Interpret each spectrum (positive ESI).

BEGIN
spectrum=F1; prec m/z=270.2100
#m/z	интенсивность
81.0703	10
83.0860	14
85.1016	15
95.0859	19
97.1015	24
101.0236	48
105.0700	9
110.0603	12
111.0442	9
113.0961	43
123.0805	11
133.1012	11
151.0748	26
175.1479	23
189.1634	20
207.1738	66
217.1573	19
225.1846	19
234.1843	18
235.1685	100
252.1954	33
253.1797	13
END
Not annotated. Elutes at 50.8 min.

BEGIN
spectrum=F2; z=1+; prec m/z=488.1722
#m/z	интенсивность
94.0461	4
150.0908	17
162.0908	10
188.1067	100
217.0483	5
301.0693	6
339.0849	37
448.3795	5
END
Ranked ion formulas (unconfirmed): C28H26NO7+, score 0.29; C19H31NNaO12+, score 0.10. Elutes at 50.8 min.

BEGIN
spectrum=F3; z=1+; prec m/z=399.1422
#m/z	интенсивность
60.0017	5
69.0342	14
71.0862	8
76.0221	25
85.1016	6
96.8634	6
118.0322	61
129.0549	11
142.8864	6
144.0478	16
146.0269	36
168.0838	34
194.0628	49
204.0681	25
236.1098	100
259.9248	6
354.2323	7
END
Ion formula probably C18H27N2O4S2+. Class: Carboxylic acids and derivatives. Elutes at 50.8 min.
Annotated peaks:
69.0342 C4H5O+
71.0862 C5H11+
76.0221 C2H6NS+
85.1016 C6H13+
118.0322 C4H8NOS+
129.0549 C6H9O3+
144.0478 C6H10NOS+
146.0269 C5H8NO2S+
168.0838 C9H14NS+
194.0628 C10H12NOS+
204.0681 C8H14NO3S+
236.1098 C13H18NOS+

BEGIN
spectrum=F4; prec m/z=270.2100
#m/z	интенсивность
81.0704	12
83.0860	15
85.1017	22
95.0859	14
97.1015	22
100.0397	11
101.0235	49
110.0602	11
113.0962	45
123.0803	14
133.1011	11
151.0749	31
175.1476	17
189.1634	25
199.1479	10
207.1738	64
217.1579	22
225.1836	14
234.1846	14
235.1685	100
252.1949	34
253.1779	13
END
No annotation. Elutes at 50.9 min.

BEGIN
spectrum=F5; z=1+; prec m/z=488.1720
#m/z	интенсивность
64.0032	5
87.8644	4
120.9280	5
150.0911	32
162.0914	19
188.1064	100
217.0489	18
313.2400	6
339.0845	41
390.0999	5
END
Ranked ion formulas (unconfirmed): C23H31NNaO7S+, score 0.40; C19H31NNaO12+, score 0.10. Elutes at 50.9 min.

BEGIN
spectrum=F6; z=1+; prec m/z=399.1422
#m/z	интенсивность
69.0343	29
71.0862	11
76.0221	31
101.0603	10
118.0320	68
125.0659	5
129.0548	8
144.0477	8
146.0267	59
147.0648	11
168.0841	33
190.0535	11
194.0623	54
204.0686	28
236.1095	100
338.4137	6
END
Ion formula probably C18H27N2O4S2+. Class: Carboxylic acids and derivatives. Elutes at 50.9 min.
Annotated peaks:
69.0343 C4H5O+
71.0862 C5H11+
76.0221 C2H6NS+
101.0603 C5H9O2+
118.0320 C4H8NOS+
129.0548 C6H9O3+
144.0477 C6H10NOS+
146.0267 C5H8NO2S+
147.0648 C6H11O4+
168.0841 C9H14NS+
190.0535 C7H12NO3S+
194.0623 C10H12NOS+
204.0686 C8H14NO3S+
236.1095 C13H18NOS+

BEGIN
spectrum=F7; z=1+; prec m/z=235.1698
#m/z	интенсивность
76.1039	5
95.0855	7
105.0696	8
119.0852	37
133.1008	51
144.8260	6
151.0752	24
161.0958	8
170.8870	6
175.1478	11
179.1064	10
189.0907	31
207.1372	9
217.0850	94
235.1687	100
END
The ion is C15H23O2+. Elutes at 50.9 min.
Annotated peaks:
95.0855 C7H11+
105.0696 C8H9+
119.0852 C9H11+
133.1008 C10H13+
151.0752 C9H11O2+
161.0958 C11H13O+
175.1478 C13H19+
179.1064 C11H15O2+
207.1372 C13H19O2+
235.1687 C15H23O2+ (precursor)

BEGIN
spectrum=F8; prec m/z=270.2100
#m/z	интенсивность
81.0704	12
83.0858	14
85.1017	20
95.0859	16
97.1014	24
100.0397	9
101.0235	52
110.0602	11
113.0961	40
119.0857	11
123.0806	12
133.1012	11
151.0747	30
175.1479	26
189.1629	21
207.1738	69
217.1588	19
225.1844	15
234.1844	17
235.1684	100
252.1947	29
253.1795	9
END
Unassigned. Elutes at 50.9 min.

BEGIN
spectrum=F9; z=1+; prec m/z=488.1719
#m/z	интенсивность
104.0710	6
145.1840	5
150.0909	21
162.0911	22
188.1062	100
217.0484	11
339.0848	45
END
Low-mass fragments fit 104.0710 C4H10NO2+. Ranked ion formulas (unconfirmed): C28H26NO7+, score 0.24. Elutes at 50.9 min.

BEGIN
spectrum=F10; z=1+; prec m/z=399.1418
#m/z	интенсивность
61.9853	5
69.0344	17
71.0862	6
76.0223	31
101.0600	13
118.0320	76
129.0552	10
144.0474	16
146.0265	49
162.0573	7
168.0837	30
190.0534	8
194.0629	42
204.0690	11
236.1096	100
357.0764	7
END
Ion formula probably C18H27N2O4S2+. Class: Carboxylic acids and derivatives. Elutes at 50.9 min.
Annotated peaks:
69.0344 C4H5O+
71.0862 C5H11+
76.0223 C2H6NS+
101.0600 C5H9O2+
118.0320 C4H8NOS+
129.0552 C6H9O3+
144.0474 C6H10NOS+
146.0265 C5H8NO2S+
162.0573 C6H12NO2S+
168.0837 C9H14NS+
190.0534 C7H12NO3S+
194.0629 C10H12NOS+
204.0690 C8H14NO3S+
236.1096 C13H18NOS+

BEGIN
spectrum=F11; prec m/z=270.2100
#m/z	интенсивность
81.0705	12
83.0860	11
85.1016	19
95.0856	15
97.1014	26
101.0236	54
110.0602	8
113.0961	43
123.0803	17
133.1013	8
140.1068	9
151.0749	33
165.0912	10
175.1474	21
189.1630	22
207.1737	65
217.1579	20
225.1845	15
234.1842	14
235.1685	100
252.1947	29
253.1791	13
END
Unknown. Elutes at 50.9 min.

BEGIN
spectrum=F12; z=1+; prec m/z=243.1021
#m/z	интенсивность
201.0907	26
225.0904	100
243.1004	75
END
Likely formula C15H14O3 ([M+H]+, ion C15H15O3+). Elutes at 50.9 min.
Annotated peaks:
201.0907 C13H13O2+
225.0904 C15H13O2+
243.1004 C15H15O3+ (precursor)
Possible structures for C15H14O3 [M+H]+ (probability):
alpha-Lapachone, CC1(C)CCC2=C(O1)C(=O)c1ccccc1C2=O (30%)
something else (70%)

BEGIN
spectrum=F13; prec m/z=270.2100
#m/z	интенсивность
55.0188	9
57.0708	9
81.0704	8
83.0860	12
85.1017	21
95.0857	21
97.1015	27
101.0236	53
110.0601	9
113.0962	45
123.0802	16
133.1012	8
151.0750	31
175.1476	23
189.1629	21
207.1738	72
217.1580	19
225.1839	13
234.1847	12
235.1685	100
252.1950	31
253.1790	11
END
No annotation. Elutes at 50.9 min.

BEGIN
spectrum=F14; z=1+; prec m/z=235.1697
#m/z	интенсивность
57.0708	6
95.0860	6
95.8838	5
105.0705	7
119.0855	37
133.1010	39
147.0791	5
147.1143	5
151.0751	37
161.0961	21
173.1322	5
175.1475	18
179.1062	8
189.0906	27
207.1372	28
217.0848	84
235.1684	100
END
The ion is C15H23O2+. Elutes at 50.9 min.
Annotated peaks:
95.0860 C7H11+
105.0705 C8H9+
119.0855 C9H11+
133.1010 C10H13+
151.0751 C9H11O2+
161.0961 C11H13O+
173.1322 C13H17+
175.1475 C13H19+
179.1062 C11H15O2+
207.1372 C13H19O2+
235.1684 C15H23O2+ (precursor)

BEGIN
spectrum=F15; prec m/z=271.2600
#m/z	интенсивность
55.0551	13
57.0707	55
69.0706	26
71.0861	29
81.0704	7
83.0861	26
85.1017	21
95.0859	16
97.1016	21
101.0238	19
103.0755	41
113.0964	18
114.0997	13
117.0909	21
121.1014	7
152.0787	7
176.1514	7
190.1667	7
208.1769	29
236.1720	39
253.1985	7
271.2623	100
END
Low-mass fragments fit 71.0861 C5H11+, 69.0706 C5H9+. Elutes at 51.0 min.

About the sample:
Species: Streptomyces coelicolor
MS platform: Diones UltiMate 3000
Preparation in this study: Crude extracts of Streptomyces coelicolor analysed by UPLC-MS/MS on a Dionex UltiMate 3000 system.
Title: Streptomyces data August 2019
